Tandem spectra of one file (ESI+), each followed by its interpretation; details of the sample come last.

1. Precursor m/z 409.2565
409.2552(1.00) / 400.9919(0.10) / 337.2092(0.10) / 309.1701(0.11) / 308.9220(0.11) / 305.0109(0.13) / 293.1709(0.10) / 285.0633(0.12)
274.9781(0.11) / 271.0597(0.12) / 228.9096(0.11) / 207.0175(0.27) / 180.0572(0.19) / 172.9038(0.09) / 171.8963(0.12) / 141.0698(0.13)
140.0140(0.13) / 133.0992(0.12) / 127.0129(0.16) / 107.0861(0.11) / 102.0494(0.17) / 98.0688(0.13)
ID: Low-mass fragments fit 141.0698 C11H9+, 107.0861 C8H11+. Observed at 349 s.

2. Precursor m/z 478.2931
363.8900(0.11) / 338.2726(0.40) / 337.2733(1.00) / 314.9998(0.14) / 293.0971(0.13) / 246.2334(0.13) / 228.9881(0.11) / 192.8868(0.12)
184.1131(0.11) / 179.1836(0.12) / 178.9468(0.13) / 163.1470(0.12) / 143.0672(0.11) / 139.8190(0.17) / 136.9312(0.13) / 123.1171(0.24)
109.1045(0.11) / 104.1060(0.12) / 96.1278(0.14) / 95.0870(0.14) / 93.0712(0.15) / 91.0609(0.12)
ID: Tentative composition C23H45NO7P+. Observed at 387 s.

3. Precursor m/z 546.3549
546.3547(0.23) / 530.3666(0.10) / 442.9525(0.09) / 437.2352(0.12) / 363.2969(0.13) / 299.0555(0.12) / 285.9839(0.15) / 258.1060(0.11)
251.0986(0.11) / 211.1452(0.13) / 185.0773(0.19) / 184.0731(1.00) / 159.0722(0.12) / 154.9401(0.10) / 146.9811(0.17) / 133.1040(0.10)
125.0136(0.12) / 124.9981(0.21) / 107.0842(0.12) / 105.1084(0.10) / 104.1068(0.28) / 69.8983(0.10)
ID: Ion C28H53NO7P+, likely [M+H]+ of C28H52NO7P; structure open. Observed at 409 s.

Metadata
Sample origin: Mus musculus
Mass spectrometer: maXis
Sex: female
Method: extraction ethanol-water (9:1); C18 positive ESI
Health: healthy
Extract: ethanol-water (9:1)
Genotype: specific pathogen free
Study: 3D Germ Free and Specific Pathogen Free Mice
Tags: mouse
